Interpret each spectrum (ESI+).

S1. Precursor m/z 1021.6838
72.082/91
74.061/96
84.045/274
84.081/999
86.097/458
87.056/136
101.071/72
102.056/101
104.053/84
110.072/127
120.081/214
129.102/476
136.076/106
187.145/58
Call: Low-mass fragments fit 136.076 C8H10NO+, 129.102 C6H13N2O+, 120.081 C8H10N+, 110.072 C5H8N3+, 102.056 C4H8NO2+, 101.071 C4H9N2O+, 87.056 C3H7N2O+, 86.097 C5H12N+, 84.081 C5H10N+, 84.045 C4H6NO+, 74.061 C3H8NO+. It comes off at 6.2 min.

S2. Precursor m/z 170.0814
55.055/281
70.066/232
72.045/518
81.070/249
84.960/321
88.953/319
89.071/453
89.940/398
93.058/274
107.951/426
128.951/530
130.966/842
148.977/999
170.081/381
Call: The ion is C8H12NO3+. A better scan would help confirm this. Some main peaks are unassigned, so the spectrum may be mixed. It comes off at 7.5 min.

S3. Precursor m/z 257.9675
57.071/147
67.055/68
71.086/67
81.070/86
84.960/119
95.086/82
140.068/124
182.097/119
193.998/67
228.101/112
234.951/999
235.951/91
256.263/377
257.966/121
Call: Likely inorganic or metal-containing ion. A better scan would help confirm this. It comes off at 7.5 min.

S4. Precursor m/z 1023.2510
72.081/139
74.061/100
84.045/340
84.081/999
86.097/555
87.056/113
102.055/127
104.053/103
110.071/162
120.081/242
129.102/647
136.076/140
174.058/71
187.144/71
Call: Low-mass fragments fit 136.076 C8H10NO+, 129.102 C6H13N2O+, 120.081 C8H10N+, 110.071 C5H8N3+, 102.055 C4H8NO2+, 87.056 C3H7N2O+, 86.097 C5H12N+, 84.081 C5H10N+, 84.045 C4H6NO+, 74.061 C3H8NO+, 72.081 C4H10N+. It comes off at 6.2 min.

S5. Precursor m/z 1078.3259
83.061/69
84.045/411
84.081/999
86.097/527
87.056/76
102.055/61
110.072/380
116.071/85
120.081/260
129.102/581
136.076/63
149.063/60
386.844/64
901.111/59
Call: Low-mass fragments fit 136.076 C8H10NO+, 120.081 C8H10N+, 116.071 C5H10NO2+, 110.072 C5H8N3+, 102.055 C4H8NO2+, 87.056 C3H7N2O+, 86.097 C5H12N+, 84.081 C5H10N+, 84.045 C4H6NO+, 83.061 C4H7N2+. It comes off at 6.2 min.

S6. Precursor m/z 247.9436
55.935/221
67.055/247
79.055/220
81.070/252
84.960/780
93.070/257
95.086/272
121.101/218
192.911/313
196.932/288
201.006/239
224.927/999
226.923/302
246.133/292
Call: Not annotated. It comes off at 6.7 min.

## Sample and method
MS platform: Q Exactive Plus
Preparation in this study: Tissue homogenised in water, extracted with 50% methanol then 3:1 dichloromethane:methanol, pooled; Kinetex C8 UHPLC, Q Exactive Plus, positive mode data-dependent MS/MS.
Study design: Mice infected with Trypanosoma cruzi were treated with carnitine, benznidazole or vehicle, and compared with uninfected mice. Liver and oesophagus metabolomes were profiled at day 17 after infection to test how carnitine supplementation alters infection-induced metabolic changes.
Run type: pooled QC
Method: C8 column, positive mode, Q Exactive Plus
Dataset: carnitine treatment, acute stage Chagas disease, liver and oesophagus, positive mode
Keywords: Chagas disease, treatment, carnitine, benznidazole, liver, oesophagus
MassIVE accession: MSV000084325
